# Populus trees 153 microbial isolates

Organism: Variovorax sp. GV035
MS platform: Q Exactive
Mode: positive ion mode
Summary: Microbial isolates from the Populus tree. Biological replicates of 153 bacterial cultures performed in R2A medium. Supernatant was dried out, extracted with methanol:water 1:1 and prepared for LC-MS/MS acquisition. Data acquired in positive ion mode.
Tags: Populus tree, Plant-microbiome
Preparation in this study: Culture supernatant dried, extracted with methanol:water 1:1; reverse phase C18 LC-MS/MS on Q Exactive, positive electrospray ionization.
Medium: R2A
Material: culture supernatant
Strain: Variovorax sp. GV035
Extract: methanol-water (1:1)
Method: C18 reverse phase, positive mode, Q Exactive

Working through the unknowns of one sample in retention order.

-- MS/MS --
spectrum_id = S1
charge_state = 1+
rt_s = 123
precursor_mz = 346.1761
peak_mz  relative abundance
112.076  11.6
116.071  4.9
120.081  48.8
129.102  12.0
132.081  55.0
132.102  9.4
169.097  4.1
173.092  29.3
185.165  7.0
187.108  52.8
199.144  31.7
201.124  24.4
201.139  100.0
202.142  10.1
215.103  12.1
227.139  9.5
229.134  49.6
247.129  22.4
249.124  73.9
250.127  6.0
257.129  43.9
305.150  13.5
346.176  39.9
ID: Best ion formula, uncertain: C18H24N3O4+. Another ion of the same compound would help confirm this. Confidence 0.73.
Annotated peaks: 112.076: C6H10NO+; 116.071: C5H10NO2+; 132.081: C9H10N+; 132.102: C6H14NO2+; 169.097: C8H13N2O2+ (loss of C10H11NO2); 173.092: C7H13N2O3+ (loss of C11H11NO); 187.108: C8H15N2O3+ (loss of C10H9NO); 199.144: C10H19N2O2+ (loss of C8H5NO2); 201.124: C9H17N2O3+ (loss of C9H7NO); 201.139: C13H17N2+ (loss of C5H7NO4); 215.103: C9H15N2O4+ (loss of C9H9N); 227.139: C11H19N2O3+ (loss of C7H5NO); 229.134: C14H17N2O+ (loss of C4H7NO3); 249.124: C13H17N2O3+ (loss of C5H7NO); 257.129: C15H17N2O2+ (loss of C3H7NO2); 305.150: C16H21N2O4+ (loss of C2H3N); 346.176: precursor

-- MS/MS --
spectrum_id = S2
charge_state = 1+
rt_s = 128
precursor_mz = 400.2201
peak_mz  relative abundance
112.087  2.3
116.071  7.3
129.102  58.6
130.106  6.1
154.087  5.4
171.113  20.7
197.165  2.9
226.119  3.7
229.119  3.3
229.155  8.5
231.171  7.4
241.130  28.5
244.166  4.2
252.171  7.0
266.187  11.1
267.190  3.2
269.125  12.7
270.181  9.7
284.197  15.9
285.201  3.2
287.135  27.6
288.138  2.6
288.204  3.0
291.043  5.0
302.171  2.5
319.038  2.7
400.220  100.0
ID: Low-mass fragments fit 171.113 C8H15N2O2+, 154.087 C8H12NO2+, 116.071 C5H10NO2+.

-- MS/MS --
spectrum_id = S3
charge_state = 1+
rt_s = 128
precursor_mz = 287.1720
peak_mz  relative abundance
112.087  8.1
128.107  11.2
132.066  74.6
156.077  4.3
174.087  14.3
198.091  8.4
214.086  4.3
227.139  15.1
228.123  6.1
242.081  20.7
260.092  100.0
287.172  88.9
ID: Best ion formula, uncertain: C12H23N4O4+. This scan alone may not settle the call.

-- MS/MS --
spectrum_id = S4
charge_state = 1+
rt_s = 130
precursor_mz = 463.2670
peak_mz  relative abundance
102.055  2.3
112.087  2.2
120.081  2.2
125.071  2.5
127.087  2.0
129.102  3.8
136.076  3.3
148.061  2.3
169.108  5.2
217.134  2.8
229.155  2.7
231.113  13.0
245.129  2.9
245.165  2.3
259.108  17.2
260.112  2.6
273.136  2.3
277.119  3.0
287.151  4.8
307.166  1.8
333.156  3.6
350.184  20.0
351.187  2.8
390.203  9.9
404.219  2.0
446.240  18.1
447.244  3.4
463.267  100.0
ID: Ion C22H35N6O5+, likely [M+H]+ of C22H34N6O5; structure open. Confidence 0.72.
Annotated peaks: 102.055: C4H8NO2+; 112.087: C5H10N3+; 125.071: C6H9N2O+; 127.087: C6H11N2O+; 136.076: C8H10NO+; 148.061: C5H10NO4+; 169.108: C7H13N4O+; 217.134: C13H17N2O+; 229.155: C11H21N2O3+; 231.113: C13H15N2O2+; 245.129: C14H17N2O2+; 245.165: C15H21N2O+; 259.108: C14H15N2O3+; 273.136: C14H17N4O2+ (loss of C8H18N2O3); 277.119: C14H17N2O4+ (loss of C8H18N4O); 287.151: C15H19N4O2+ (loss of C7H16N2O3); 307.166: C16H23N2O4+ (loss of C6H12N4O); 333.156: C16H21N4O4+ (loss of C6H14N2O); 350.184: C16H24N5O4+ (loss of C6H11NO); 390.203: C20H28N3O5+ (loss of C2H7N3); 404.219: C21H30N3O5+ (loss of CH5N3); 446.240: C22H32N5O5+ (loss of NH3); 463.267: precursor

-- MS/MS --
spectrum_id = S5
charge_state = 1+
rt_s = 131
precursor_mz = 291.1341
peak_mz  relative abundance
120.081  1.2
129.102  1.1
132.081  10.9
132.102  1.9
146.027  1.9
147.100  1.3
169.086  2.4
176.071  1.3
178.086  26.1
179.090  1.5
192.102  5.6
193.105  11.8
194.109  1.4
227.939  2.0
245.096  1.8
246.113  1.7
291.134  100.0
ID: Ion C15H19N2O4+, likely [M+H]+ of C15H18N2O4; structure open. Confidence 0.86.
Annotated peaks: 132.081: C9H10N+ (loss of C6H9NO4); 132.102: C6H14NO2+ (loss of C9H5NO2); 169.086: C9H13O3+ (loss of C6H6N2O); 176.071: C10H10NO2+ (loss of C5H9NO2); 178.086: C10H12NO2+ (loss of C5H7NO2); 192.102: C11H14NO2+ (loss of C4H5NO2); 246.113: C14H16NO3+ (loss of CH3NO); 291.134: precursor

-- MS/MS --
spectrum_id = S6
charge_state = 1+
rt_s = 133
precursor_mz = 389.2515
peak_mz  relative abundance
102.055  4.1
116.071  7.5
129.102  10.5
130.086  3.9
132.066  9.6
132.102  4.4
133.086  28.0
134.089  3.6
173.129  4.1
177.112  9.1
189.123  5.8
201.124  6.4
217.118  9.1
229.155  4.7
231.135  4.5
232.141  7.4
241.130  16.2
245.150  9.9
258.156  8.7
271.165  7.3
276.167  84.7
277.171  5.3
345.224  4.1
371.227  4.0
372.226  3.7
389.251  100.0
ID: Best ion formula, uncertain: C16H33N6O5+. Confidence 0.67.
Annotated peaks: 102.055: C4H8NO2+; 116.071: C5H10NO2+; 130.086: C6H12NO2+; 132.066: C5H10NO3+; 132.102: C6H14NO2+; 133.086: C6H13O3+; 173.129: C8H17N2O2+; 177.112: C8H17O4+; 189.123: C8H17N2O3+; 201.124: C9H17N2O3+ (loss of C7H16N4O2); 217.118: C9H17N2O4+ (loss of C7H16N4O); 229.155: C11H21N2O3+ (loss of C5H12N4O2); 231.135: C10H19N2O4+ (loss of C6H14N4O); 232.141: C8H18N5O3+ (loss of C8H15NO2); 241.130: C10H17N4O3+ (loss of C6H16N2O2); 245.150: C11H21N2O4+ (loss of C5H12N4O); 258.156: C10H20N5O3+ (loss of C6H13NO2); 271.165: C13H23N2O4+ (loss of C3H10N4O); 276.167: C10H22N5O4+ (loss of C6H11NO); 345.224: C14H29N6O4+ (loss of C2H4O); 389.251: precursor

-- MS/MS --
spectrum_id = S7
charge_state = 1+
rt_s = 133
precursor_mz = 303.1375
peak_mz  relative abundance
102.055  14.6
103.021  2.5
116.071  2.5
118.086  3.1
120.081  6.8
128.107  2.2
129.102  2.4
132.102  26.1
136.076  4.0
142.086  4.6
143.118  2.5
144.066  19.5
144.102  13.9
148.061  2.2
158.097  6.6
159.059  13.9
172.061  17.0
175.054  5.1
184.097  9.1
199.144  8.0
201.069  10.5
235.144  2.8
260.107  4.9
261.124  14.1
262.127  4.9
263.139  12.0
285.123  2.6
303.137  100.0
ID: Best ion formula, uncertain: C13H23N2O4S+. Confidence 0.57.
Annotated peaks: 102.055: C4H8NO2+; 103.021: C4H7OS+; 116.071: C5H10NO2+ (loss of C8H13NO2S); 118.086: C5H12NO2+ (loss of C8H11NO2S); 128.107: C7H14NO+ (loss of C6H9NO3S); 132.102: C6H14NO2+ (loss of C7H9NO2S); 136.076: C8H10NO+ (loss of C5H13NO3S); 142.086: C7H12NO2+ (loss of C6H11NO2S); 143.118: C7H15N2O+ (loss of C6H8O3S); 144.066: C6H10NO3+ (loss of C7H13NOS); 144.102: C7H14NO2+ (loss of C6H9NO2S); 148.061: C5H10NO4+ (loss of C8H13NS); 158.097: C11H12N+ (loss of C2H11NO4S); 159.059: C6H11N2OS+ (loss of C7H12O3); 172.061: C7H10NO4+ (loss of C6H13NS); 175.054: C6H11N2O2S+ (loss of C7H12O2); 184.097: C9H14NO3+ (loss of C4H9NOS); 199.144: C10H19N2O2+ (loss of C3H4O2S); 201.069: C8H13N2O2S+ (loss of C5H10O2); 235.144: C13H19N2O2+ (loss of H4O2S); 303.137: precursor

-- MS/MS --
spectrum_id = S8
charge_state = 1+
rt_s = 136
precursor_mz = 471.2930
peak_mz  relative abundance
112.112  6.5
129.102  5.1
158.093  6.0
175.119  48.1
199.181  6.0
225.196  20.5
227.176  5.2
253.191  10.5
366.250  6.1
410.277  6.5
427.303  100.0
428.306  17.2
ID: Candidate ion formulas, none certain: C21H39N6O6+ 0.25. Mass differences fit CO2 to 427.303. Low-mass fragments fit 158.093 C6H12N3O2+, 112.112 C7H14N+.

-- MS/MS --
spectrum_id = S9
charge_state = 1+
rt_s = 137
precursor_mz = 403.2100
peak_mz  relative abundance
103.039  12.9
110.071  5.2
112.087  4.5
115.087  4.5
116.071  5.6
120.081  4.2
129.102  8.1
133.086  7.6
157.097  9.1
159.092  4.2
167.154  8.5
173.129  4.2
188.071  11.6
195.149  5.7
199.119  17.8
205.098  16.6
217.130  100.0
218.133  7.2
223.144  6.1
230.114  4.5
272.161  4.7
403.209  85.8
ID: Low-mass fragments fit 167.154 C10H19N2+, 157.097 C7H13N2O2+, 133.086 C6H13O3+, 116.071 C5H10NO2+, 110.071 C5H8N3+, 103.039 C4H7O3+.

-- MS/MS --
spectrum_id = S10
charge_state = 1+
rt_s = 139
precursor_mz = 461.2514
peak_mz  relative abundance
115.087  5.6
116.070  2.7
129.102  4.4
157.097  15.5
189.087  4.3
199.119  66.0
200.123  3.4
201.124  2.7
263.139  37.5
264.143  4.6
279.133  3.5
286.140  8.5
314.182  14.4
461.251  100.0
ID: Candidate ion formulas, none certain: C22H33N6O5+ 0.50. Low-mass fragments fit 157.097 C7H13N2O2+, 115.087 C5H11N2O+.

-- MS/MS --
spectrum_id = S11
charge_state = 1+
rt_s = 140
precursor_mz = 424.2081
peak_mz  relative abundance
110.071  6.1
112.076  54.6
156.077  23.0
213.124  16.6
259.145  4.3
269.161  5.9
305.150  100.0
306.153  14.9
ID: Ion C20H30N3O7+, likely [M+H]+ of C20H29N3O7; structure open. This scan alone may not settle the call. Confidence 0.80.
Annotated peaks: 110.071: C5H8N3+; 112.076: C6H10NO+; 156.077: C6H10N3O2+; 213.124: C10H17N2O3+; 259.145: C15H19N2O2+ (loss of C5H11NO5); 305.150: C16H21N2O4+ (loss of C4H9NO3)

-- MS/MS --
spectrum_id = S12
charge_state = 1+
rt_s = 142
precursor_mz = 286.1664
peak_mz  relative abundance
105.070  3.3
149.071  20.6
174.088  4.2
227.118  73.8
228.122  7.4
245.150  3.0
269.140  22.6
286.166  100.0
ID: Ion C15H20N5O+, likely [M+H]+ of C15H19N5O; structure open. Confidence 0.79.
Annotated peaks: 105.070: C8H9+ (loss of C7H11N5O); 149.071: C8H9N2O+ (loss of C7H11N3); 227.118: C14H15N2O+ (loss of CH5N3); 269.140: C15H17N4O+ (loss of NH3); 286.166: precursor

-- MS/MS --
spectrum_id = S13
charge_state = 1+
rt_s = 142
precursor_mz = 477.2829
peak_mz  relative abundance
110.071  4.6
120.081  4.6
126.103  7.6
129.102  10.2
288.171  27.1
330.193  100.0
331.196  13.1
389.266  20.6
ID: Candidate ion formulas, none certain: C23H37N6O5+ 0.08. Low-mass fragments fit 126.103 C6H12N3+.

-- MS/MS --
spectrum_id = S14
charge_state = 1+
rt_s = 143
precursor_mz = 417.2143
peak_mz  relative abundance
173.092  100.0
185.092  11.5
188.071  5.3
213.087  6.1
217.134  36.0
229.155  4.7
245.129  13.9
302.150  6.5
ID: Tentatively O=C(O)CNC(=O)C1CCCN1C(=O)C(Cc1ccccc1)NC(=O)C1CCCN1 or a related isomer (C21H28N4O5, [M+H]+). Confidence 0.50.
Annotated peaks: 173.092: C7H13N2O3+; 185.092: C8H13N2O3+; 188.071: C11H10NO2+; 213.087: C9H13N2O4+; 217.134: C13H17N2O+; 229.155: C11H21N2O3+ (loss of C10H8N2O2); 245.129: C14H17N2O2+ (loss of C7H12N2O3); 302.150: C16H20N3O3+ (loss of C5H9NO2)
Candidates for C21H28N4O5 [M+H]+, with the chance of each: O=C(O)CNC(=O)C1CCCN1C(=O)C(Cc1ccccc1)NC(=O)C1CCCN1, p=50%; none of these, p=50%

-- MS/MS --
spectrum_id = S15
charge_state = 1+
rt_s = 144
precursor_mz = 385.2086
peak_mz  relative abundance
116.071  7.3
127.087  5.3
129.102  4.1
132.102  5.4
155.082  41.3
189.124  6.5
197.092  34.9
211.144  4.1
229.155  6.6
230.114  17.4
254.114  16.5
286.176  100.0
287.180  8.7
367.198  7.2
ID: Best ion formula, uncertain: C17H29N4O6+. Confidence 0.56.
Annotated peaks: 116.071: C5H10NO2+; 127.087: C6H11N2O+; 132.102: C6H14NO2+; 155.082: C7H11N2O2+; 189.124: C8H17N2O3+ (loss of C9H12N2O3); 197.092: C9H13N2O3+ (loss of C8H16N2O3); 211.144: C11H19N2O2+ (loss of C6H10N2O4); 229.155: C11H21N2O3+ (loss of C6H8N2O3); 230.114: C9H16N3O4+ (loss of C8H13NO2); 254.114: C11H16N3O4+ (loss of C6H13NO2); 286.176: C13H24N3O4+ (loss of C4H5NO2); 367.198: C17H27N4O5+ (loss of H2O)

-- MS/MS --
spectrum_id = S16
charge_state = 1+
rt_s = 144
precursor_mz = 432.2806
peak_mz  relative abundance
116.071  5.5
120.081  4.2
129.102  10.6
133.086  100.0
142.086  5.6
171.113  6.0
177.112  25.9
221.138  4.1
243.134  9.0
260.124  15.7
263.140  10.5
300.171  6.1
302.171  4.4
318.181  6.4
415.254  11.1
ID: Best ion formula, uncertain: C18H42NO10+. Confidence 0.54.
Annotated peaks: 116.071: C5H10NO2+; 133.086: C6H13O3+; 142.086: C7H12NO2+; 177.112: C8H17O4+; 221.138: C10H21O5+; 415.254: C18H39O10+ (loss of NH3)

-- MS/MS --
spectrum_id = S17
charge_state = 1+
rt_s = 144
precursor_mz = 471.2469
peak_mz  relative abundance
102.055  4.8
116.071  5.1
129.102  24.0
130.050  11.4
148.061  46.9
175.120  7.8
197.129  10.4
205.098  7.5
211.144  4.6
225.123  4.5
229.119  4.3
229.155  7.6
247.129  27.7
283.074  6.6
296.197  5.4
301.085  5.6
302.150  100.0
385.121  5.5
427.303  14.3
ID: Ion C21H35N4O8+, likely [M+H]+ of C21H34N4O8; structure open. This scan alone may not settle the call. Confidence 0.84.
Annotated peaks: 102.055: C4H8NO2+; 116.071: C5H10NO2+; 130.050: C5H8NO3+; 148.061: C5H10NO4+; 175.120: C6H15N4O2+; 197.129: C10H17N2O2+; 205.098: C11H13N2O2+; 211.144: C11H19N2O2+; 225.123: C11H17N2O3+; 229.119: C10H17N2O4+; 229.155: C11H21N2O3+; 247.129: C10H19N2O5+; 296.197: C15H26N3O3+ (loss of C6H9NO5)

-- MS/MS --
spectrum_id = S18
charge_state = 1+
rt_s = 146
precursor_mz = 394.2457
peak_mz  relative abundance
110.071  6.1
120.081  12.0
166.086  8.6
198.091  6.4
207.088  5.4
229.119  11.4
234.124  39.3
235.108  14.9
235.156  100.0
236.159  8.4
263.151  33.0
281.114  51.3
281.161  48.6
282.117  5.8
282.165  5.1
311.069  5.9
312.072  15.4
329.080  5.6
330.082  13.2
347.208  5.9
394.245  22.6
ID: Low-mass fragments fit 110.071 C5H8N3+.

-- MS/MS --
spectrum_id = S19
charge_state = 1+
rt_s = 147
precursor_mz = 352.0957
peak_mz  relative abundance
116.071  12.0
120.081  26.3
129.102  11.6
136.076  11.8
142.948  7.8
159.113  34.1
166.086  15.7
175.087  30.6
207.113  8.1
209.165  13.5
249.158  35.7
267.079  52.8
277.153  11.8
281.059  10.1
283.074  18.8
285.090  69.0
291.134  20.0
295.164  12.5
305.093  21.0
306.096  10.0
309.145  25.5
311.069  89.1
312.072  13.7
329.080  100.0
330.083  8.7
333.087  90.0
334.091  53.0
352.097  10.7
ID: Low-mass fragments fit 136.076 C8H10NO+, 116.071 C5H10NO2+.
